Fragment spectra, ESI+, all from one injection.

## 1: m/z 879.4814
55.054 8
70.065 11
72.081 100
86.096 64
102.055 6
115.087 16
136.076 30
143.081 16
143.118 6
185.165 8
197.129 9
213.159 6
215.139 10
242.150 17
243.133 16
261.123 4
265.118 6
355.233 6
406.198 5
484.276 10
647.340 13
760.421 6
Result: Best ion formula, uncertain: C41H67N8O13+. Retention time: 4.5 min.
Peak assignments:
55.054 C4H7+
70.065 C4H8N+
72.081 C4H10N+
86.096 C5H12N+
102.055 C4H8NO2+
115.087 C5H11N2O+
136.076 C8H10NO+
143.081 C6H11N2O2+
143.118 C7H15N2O+
185.165 C10H21N2O+
197.129 C10H17N2O2+
213.159 C11H21N2O2+
215.139 C10H19N2O3+
242.150 C11H20N3O3+
243.133 C11H19N2O4+
261.123 C14H17N2O3+
265.118 C13H17N2O4+

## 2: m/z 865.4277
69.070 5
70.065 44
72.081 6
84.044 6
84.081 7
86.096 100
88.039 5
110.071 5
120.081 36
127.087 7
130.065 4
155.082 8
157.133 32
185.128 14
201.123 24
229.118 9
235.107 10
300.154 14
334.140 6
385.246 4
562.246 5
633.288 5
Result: Best ion formula, uncertain: C39H61N8O14+. Retention time: 4.5 min.
Peak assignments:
69.070 C5H9+
70.065 C4H8N+
72.081 C4H10N+
84.044 C4H6NO+
84.081 C5H10N+
86.096 C5H12N+
88.039 C3H6NO2+
110.071 C5H8N3+
120.081 C8H10N+
127.087 C6H11N2O+
130.065 C9H8N+
155.082 C7H11N2O2+
157.133 C8H17N2O+
185.128 C9H17N2O2+
201.123 C9H17N2O3+
229.118 C10H17N2O4+
235.107 C12H15N2O3+
300.154 C13H22N3O5+
385.246 C19H29N8O+
562.246 C21H36N7O11+

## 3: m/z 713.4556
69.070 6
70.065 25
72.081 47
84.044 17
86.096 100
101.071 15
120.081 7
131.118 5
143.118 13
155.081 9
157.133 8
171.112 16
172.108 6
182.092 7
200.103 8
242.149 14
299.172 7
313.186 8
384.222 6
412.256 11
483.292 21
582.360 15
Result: Best ion formula, uncertain: C33H61N8O9+. Retention time: 4.5 min.
Peak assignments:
69.070 C5H9+
70.065 C4H8N+
72.081 C4H10N+
84.044 C4H6NO+
86.096 C5H12N+
101.071 C4H9N2O+
120.081 C8H10N+
131.118 C6H15N2O+
143.118 C7H15N2O+
155.081 C7H11N2O2+
157.133 C8H17N2O+
171.112 C8H15N2O2+
172.108 C7H14N3O2+
182.092 C8H12N3O2+
200.103 C8H14N3O3+
242.149 C11H20N3O3+
384.222 C16H34NO9+
412.256 C19H34N5O5+
483.292 C22H39N6O6+
582.360 C27H48N7O7+

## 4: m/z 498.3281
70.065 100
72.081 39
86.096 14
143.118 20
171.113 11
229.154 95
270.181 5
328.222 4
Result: Tentatively CCC(C)C(N)C(=O)NC(C(=O)N1CCCC1C(=O)NC(C(=O)NC(C)C(=O)O)C(C)C)C(C)C or a related isomer (C24H43N5O6, [M+H]+). Likely class: Polypeptides. Retention time: 4.5 min.
Peak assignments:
70.065 C4H8N+
72.081 C4H10N+
86.096 C5H12N+
143.118 C7H15N2O+
171.113 C8H15N2O2+
229.154 C11H21N2O3+
270.181 C13H24N3O3+
328.222 C16H30N3O4+

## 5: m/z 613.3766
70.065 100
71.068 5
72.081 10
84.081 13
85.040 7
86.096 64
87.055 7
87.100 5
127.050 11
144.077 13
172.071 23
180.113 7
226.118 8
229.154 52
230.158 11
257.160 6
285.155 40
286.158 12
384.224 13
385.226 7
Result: C28H50N7O8+; most likely C28H49N7O8 as [M+H]+. No structure assigned. What was isolated is the M+1 isotope of that ion. Retention time: 4.5 min.

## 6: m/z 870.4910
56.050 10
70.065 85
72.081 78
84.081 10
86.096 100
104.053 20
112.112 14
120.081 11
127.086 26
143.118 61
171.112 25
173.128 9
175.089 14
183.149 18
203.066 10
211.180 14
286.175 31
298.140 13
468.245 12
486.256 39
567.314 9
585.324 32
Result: By mass alone: 173.128 C8H17N2O2+, 171.112 C8H15N2O2+, 143.118 C7H15N2O+, 127.086 C6H11N2O+, 120.081 C8H10N+, 112.112 C7H14N+, 86.096 C5H12N+, 84.081 C5H10N+, 72.081 C4H10N+, 70.065 C4H8N+, 56.050 C3H6N+. Often a marker: 86.096 (leucine or isoleucine immonium), 70.065 (proline immonium); isomers are possible. Retention time: 4.5 min.

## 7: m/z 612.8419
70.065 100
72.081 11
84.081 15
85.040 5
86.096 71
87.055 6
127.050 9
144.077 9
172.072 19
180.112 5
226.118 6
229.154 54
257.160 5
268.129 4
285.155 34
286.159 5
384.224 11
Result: By mass alone: 172.072 C6H10N3O3+, 144.077 C5H10N3O2+, 127.050 C5H7N2O2+, 87.055 C3H7N2O+, 86.096 C5H12N+, 85.040 C3H5N2O+, 84.081 C5H10N+, 72.081 C4H10N+, 70.065 C4H8N+. Often a marker: 86.096 (leucine or isoleucine immonium), 70.065 (proline immonium); isomers are possible. Retention time: 4.5 min.

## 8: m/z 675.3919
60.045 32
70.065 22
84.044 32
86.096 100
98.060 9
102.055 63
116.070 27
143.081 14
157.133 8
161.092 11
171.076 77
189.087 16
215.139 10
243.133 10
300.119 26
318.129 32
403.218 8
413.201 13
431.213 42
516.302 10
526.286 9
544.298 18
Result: C30H55N6O11+; most likely C30H54N6O11 as [M+H]+. No structure assigned. Retention time: 4.6 min.
Peak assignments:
60.045 C2H6NO+
70.065 C4H8N+
84.044 C4H6NO+
86.096 C5H12N+
98.060 C5H8NO+
102.055 C4H8NO2+
116.070 C5H10NO2+
143.081 C6H11N2O2+
157.133 C8H17N2O+
161.092 C6H13N2O3+
171.076 C7H11N2O3+
189.087 C7H13N2O4+
215.139 C10H19N2O3+
243.133 C11H19N2O4+
300.119 C12H18N3O6+
318.129 C12H20N3O7+
431.213 C18H31N4O8+
516.302 C23H42N5O8+
526.286 C24H40N5O8+
544.298 C24H42N5O9+

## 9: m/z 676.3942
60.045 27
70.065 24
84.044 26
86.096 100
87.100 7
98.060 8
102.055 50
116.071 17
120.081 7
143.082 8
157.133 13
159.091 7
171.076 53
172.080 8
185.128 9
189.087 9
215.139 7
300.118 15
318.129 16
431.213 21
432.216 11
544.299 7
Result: C30H55N6O11+; most likely C30H54N6O11 as [M+H]+. No structure assigned. What was isolated is the M+1 isotope of that ion. Retention time: 4.6 min.

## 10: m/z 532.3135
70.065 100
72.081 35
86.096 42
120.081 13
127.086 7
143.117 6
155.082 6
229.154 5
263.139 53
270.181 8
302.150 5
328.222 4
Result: C27H42N5O6+; most likely C27H41N5O6 as [M+H]+. No structure assigned. Likely class: Polypeptides. Retention time: 4.6 min.
Peak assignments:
70.065 C4H8N+
72.081 C4H10N+
86.096 C5H12N+
120.081 C8H10N+
127.086 C6H11N2O+
143.117 C7H15N2O+
155.082 C7H11N2O2+
229.154 C11H21N2O3+
263.139 C14H19N2O3+
270.181 C13H24N3O3+
302.150 C16H20N3O3+
328.222 C16H30N3O4+

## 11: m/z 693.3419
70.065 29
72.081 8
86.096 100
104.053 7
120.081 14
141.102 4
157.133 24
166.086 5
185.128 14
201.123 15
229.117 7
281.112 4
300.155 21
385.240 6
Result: By mass alone: 157.133 C8H17N2O+, 120.081 C8H10N+, 86.096 C5H12N+, 72.081 C4H10N+, 70.065 C4H8N+. Often a marker: 86.096 (leucine or isoleucine immonium), 70.065 (proline immonium); isomers are possible. Retention time: 4.6 min.

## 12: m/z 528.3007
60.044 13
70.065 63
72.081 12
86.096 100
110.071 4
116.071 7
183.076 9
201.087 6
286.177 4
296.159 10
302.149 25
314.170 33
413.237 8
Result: Best ion formula, uncertain: C27H46NO7S+. A better scan would help confirm this. Retention time: 4.6 min.
Peak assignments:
60.044 C2H6NO+
70.065 C4H8N+
72.081 C4H10N+
86.096 C5H12N+
116.071 C5H10NO2+

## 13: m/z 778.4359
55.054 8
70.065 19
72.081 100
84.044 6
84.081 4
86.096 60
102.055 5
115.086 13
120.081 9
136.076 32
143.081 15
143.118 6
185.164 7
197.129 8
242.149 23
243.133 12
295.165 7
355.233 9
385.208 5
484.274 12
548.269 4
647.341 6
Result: Best ion formula, uncertain: C37H60N7O11+. Retention time: 4.6 min.
Peak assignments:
55.054 C4H7+
70.065 C4H8N+
72.081 C4H10N+
84.044 C4H6NO+
84.081 C5H10N+
86.096 C5H12N+
102.055 C4H8NO2+
115.086 C5H11N2O+
120.081 C8H10N+
136.076 C8H10NO+
143.081 C6H11N2O2+
143.118 C7H15N2O+
185.164 C10H21N2O+
197.129 C10H17N2O2+
242.149 C11H20N3O3+
243.133 C11H19N2O4+
295.165 C15H23N2O4+
385.208 C17H29N4O6+

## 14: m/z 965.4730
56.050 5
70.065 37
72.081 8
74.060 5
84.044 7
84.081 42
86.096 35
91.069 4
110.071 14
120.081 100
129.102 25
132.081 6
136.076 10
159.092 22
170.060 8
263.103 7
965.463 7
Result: Best ion formula, uncertain: C46H65N10O13+. Retention time: 4.6 min.
Peak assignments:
56.050 C3H6N+
70.065 C4H8N+
72.081 C4H10N+
74.060 C3H8NO+
84.044 C4H6NO+
84.081 C5H10N+
86.096 C5H12N+
110.071 C5H8N3+
120.081 C8H10N+
129.102 C6H13N2O+
132.081 C9H10N+
136.076 C8H10NO+
159.092 C10H11N2+
170.060 C11H8NO+
965.463 C46H65N10O13+ (precursor)

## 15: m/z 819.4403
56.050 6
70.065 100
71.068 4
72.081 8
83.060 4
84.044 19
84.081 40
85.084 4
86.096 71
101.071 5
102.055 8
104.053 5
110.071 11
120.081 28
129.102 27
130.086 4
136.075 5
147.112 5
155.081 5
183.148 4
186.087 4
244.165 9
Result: By mass alone: 147.112 C6H15N2O2+, 136.075 C8H10NO+, 129.102 C6H13N2O+, 120.081 C8H10N+, 110.071 C5H8N3+, 102.055 C4H8NO2+, 101.071 C4H9N2O+, 86.096 C5H12N+, 84.081 C5H10N+, 84.044 C4H6NO+, 72.081 C4H10N+, 70.065 C4H8N+, 56.050 C3H6N+. Often a marker: 120.081 (phenylalanine immonium), 86.096 (leucine or isoleucine immonium), 84.081 (lysine or pipecolate immonium); isomers are possible. Retention time: 4.6 min.

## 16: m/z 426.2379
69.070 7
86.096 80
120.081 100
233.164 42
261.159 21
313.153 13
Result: Tentatively Leu-Phe-Phe, CC(C)CC(N)C(=O)NC(Cc1ccccc1)C(=O)NC(Cc1ccccc1)C(=O)O or a related isomer (C24H31N3O4, [M+H]+). Retention time: 4.6 min.
Peak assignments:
69.070 C5H9+
86.096 C5H12N+
120.081 C8H10N+
233.164 C14H21N2O+
261.159 C15H21N2O2+
313.153 C18H21N2O3+
Possible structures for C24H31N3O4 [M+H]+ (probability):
Phe-Leu-Phe, CC(C)CC(NC(=O)C(N)Cc1ccccc1)C(=O)NC(Cc1ccccc1)C(=O)O 0.25
Leu-Phe-Phe, CC(C)CC(N)C(=O)NC(Cc1ccccc1)C(=O)NC(Cc1ccccc1)C(=O)O 0.14
Phe-Phe-Leu, CC(C)CC(NC(=O)C(Cc1ccccc1)NC(=O)C(N)Cc1ccccc1)C(=O)O 0.04
Phe-Ile-Phe, CCC(C)C(NC(=O)C(N)Cc1ccccc1)C(=O)NC(Cc1ccccc1)C(=O)O 0.03
other 0.54

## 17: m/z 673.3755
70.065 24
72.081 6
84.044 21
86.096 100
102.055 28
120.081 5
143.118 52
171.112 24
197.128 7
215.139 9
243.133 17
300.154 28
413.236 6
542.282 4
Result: Best ion formula, uncertain: C30H53N6O11+. Retention time: 4.6 min.
Peak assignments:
70.065 C4H8N+
72.081 C4H10N+
84.044 C4H6NO+
86.096 C5H12N+
102.055 C4H8NO2+
120.081 C8H10N+
143.118 C7H15N2O+
171.112 C8H15N2O2+
197.128 C10H17N2O2+
215.139 C10H19N2O3+
243.133 C11H19N2O4+
300.154 C13H22N3O5+
542.282 C24H40N5O9+

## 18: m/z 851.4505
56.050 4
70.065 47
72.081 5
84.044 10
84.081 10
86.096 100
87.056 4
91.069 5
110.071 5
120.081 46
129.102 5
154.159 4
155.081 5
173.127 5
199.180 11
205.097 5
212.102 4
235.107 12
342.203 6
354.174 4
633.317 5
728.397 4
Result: By mass alone: 155.081 C7H11N2O2+, 129.102 C6H13N2O+, 120.081 C8H10N+, 86.096 C5H12N+, 84.081 C5H10N+, 84.044 C4H6NO+, 72.081 C4H10N+, 70.065 C4H8N+. Often a marker: 120.081 (phenylalanine immonium), 86.096 (leucine or isoleucine immonium), 70.065 (proline immonium); isomers are possible. Retention time: 4.6 min.

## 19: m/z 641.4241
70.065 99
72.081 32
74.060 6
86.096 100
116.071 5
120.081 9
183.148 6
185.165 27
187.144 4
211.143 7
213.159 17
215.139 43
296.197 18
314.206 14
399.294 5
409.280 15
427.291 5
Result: By mass alone: 120.081 C8H10N+, 86.096 C5H12N+, 74.060 C3H8NO+, 72.081 C4H10N+, 70.065 C4H8N+. Often a marker: 86.096 (leucine or isoleucine immonium), 70.065 (proline immonium); isomers are possible. Retention time: 4.7 min.

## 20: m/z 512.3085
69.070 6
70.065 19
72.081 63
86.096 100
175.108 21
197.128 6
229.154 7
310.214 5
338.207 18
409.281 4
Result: Best ion formula, uncertain: C24H42N5O7+. Another ion of the same compound would help confirm this. Retention time: 4.7 min.
Peak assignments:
69.070 C5H9+
70.065 C4H8N+
72.081 C4H10N+
86.096 C5H12N+
175.108 C7H15N2O3+
197.128 C10H17N2O2+
229.154 C11H21N2O3+
338.207 C17H28N3O4+
409.281 C21H37N4O4+

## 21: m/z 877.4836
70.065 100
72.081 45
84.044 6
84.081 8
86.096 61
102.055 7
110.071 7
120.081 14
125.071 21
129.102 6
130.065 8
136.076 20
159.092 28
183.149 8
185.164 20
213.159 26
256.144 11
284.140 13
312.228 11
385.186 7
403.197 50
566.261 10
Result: Best ion formula, uncertain: C45H65N8O10+. A better scan would help confirm this. Retention time: 4.7 min.
Peak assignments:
70.065 C4H8N+
72.081 C4H10N+
84.044 C4H6NO+
84.081 C5H10N+
86.096 C5H12N+
102.055 C4H8NO2+
110.071 C5H8N3+
120.081 C8H10N+
125.071 C6H9N2O+
129.102 C6H13N2O+
130.065 C9H8N+
136.076 C8H10NO+
159.092 C10H11N2+
183.149 C10H19N2O+
185.164 C10H21N2O+
213.159 C11H21N2O2+
256.144 C15H18N3O+
284.140 C18H20O3+•
312.228 C16H30N3O3+
566.261 C29H36N5O7+

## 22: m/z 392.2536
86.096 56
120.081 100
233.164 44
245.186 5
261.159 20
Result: Tentatively Phe-Leu-Ile, CCC(C)C(NC(=O)C(CC(C)C)NC(=O)C(N)Cc1ccccc1)C(=O)O or a related isomer (C21H33N3O4, [M+H]+). Retention time: 4.7 min.
Peak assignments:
86.096 C5H12N+
120.081 C8H10N+
233.164 C14H21N2O+
245.186 C12H25N2O3+
261.159 C15H21N2O2+

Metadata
Sample origin: Mus musculus
MS platform: Q Exactive
Material: duodenum
Extract: 70% methanol
Genotype: wild type
Data set: BAAT knockout mouse metabolome
